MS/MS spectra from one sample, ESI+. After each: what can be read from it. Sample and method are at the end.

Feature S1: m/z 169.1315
strong (>30%): 153.1009 [C8H13N2O+ loss of CH4] 142.1224 [C8H16NO+ loss of HCN] 126.0910 [C7H12NO+ loss of C2H5N]
medium (5-30%): 169.1311 143.1254 72.0833
Ion C9H17N2O+, likely [M+H]+ of C9H16N2O; structure open. Eluted at 39 s.

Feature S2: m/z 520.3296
strong (>30%): 520.3319 [precursor] 503.3067 [C22H47O12+ loss of NH3] 177.1112 [C8H17O4+ (*CCOCCOCCOCCO)] 133.0859 [C6H13O3+ (*CCOCCOCCO)] 89.0612 [C4H9O2+ (*CCOCCO)]
medium (5-30%): 504.3093 265.1622 [C12H25O6+ (*CCOCCOCCOCCOCCOCCO)] 262.0919 [C10H16NO7+] 221.1372 [C10H21O5+ (*CCOCCOCCOCCOCCO)] 178.1144
Likely undecaethylene glycol, OCCOCCOCCOCCOCCOCCOCCOCCOCCOCCOCCO (C22H46O12, [M+NH4]+). Likely class: Organooxygen compounds. Eluted at 26 s.
Ranked candidates for C22H46O12 [M+NH4]+: undecaethylene glycol, OCCOCCOCCOCCOCCOCCOCCOCCOCCOCCOCCO (86%) | something else (14%)

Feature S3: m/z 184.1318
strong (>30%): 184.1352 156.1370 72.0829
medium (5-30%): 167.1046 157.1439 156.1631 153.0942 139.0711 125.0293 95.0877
Tentative composition C10H18NO2+. Eluted at 37 s.

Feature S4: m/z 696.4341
strong (>30%): 696.4363 [precursor] 679.4114 [C30H63O16+ loss of NH3] 177.1111 [C8H17O4+ (*CCOCCOCCOCCO)] 133.0857 [C6H13O3+ (*CCOCCOCCO)] 89.0609 [C4H9O2+ (*CCOCCO)]
medium (5-30%): 680.4134 265.1639 [C12H25O6+ (*CCOCCOCCOCCOCCOCCO)] 221.1372 [C10H21O5+ (*CCOCCOCCOCCOCCO)] 131.0692 [C6H11O3+] 87.0453 [C4H7O2+]
Likely HO-PEG15-OH, OCCOCCOCCOCCOCCOCCOCCOCCOCCOCCOCCOCCOCCOCCOCCO (C30H62O16, [M+NH4]+). Eluted at 33 s.
Ranked candidates for C30H62O16 [M+NH4]+: HO-PEG15-OH, OCCOCCOCCOCCOCCOCCOCCOCCOCCOCCOCCOCCOCCOCCOCCO (75%) | something else (25%)

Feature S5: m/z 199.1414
strong (>30%): 172.1321 [C9H18NO2+ loss of HCN]
medium (5-30%): 199.1423 [precursor] 182.1191 [C10H16NO2+ loss of NH3] 173.1310 156.1351 155.0700 154.1211 [C9H16NO+ loss of CH3NO] 72.0827
weak (<5%): 82.0653 [C5H8N+] 73.0694
Tentative composition C10H19N2O2+. This scan alone may not settle the call. Eluted at 38 s.

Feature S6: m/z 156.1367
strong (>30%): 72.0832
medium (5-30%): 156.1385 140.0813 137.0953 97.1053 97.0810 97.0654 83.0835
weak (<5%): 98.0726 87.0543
Tentative composition C9H18NO+. This scan alone may not settle the call. Some main peaks are unassigned, so the spectrum may be mixed. Eluted at 60 s.

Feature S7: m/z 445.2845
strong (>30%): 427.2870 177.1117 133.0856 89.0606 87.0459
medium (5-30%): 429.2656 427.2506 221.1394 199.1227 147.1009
Small ions: 89.0606 C4H9O2+. Commonly read as 89.0606 (polyethylene glycol unit), though other structures fit. Eluted at 37 s.

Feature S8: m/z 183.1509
strong (>30%): 183.1492 [precursor] 156.1389 [C9H18NO+ loss of HCN]
medium (5-30%): 157.1406 72.0842
Tentative composition C10H19N2O+. Eluted at 45 s.

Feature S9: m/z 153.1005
strong (>30%): 126.0918 [C7H12NO+ loss of HCN] 72.0837
medium (5-30%): 153.0977 127.0924
Tentative composition C8H13N2O+. Possibly formed in the source. Eluted at 42 s.

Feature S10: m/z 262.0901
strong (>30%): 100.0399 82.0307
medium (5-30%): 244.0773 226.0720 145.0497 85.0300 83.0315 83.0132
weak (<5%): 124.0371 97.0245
Small ions: 100.0399 C4H6NO2+, 85.0300 C4H5O2+, 83.0132 C4H3O2+. Eluted at 30 s.

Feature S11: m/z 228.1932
strong (>30%): 228.1952 [precursor] 211.1698 [C13H23O2+ loss of NH3] 193.1573 [C13H21O+ loss of H2O + NH3] 175.1461 [C13H19+ loss of 2 H2O + NH3] 168.0378 109.1009 [C8H13+] 95.0858 [C7H11+]
medium (5-30%): 194.1622 165.1626 [C12H21+ loss of CH5NO2] 149.0572
Ion C13H26NO2+, likely [M+NH4]+ of C13H22O2; structure open. Eluted at 60 s.

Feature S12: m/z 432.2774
strong (>30%): 432.2796 [precursor] 415.2522 [C18H39O10+ loss of NH3] 177.1110 [C8H17O4+ (*CCOCCOCCOCCO)] 133.0855 [C6H13O3+ (*CCOCCOCCO)]
medium (5-30%): 430.2654 416.2573 413.2727 221.1374 [C10H21O5+ (*CCOCCOCCOCCOCCO)] 89.0610 [C4H9O2+ (*CCOCCO)] 87.0455 [C4H7O2+]
Likely Nonaethylene glycol, OCCOCCOCCOCCOCCOCCOCCOCCOCCO (C18H38O10, [M+NH4]+). Eluted at 34 s.
Ranked candidates for C18H38O10 [M+NH4]+: Nonaethylene glycol, OCCOCCOCCOCCOCCOCCOCCOCCOCCO (84%) | something else (16%)

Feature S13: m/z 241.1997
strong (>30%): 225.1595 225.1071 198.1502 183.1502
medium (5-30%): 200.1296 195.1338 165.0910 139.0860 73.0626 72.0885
Tentative composition C12H25N4O+. Another ion of the same compound would help confirm this. Some main peaks are unassigned, so the spectrum may be mixed. Eluted at 46 s.

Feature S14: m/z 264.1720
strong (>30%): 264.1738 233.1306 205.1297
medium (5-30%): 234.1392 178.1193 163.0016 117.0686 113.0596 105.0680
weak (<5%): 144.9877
Tentative composition C19H22N+. This scan alone may not settle the call. Eluted at 51 s.

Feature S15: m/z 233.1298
strong (>30%): 233.1311 [precursor]
medium (5-30%): 217.1577 217.1087 205.1003 [C16H13+ loss of C2H4] 155.0833 [C12H11+ loss of C6H6] 117.0717 105.0698 [C8H9+] 91.0554 [C7H7+]
weak (<5%): 218.1076 173.0845
Tentative composition C18H17+. This scan alone may not settle the call. Eluted at 51 s.

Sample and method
Species: Euphorbia fiherenensis
Mass spectrometer: Maxis II q-TOF
Preparation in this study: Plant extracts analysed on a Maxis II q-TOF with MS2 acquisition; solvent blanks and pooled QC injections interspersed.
Material: trunk
Study: Various plant parts
Keywords: Euphorbia, LC-MS
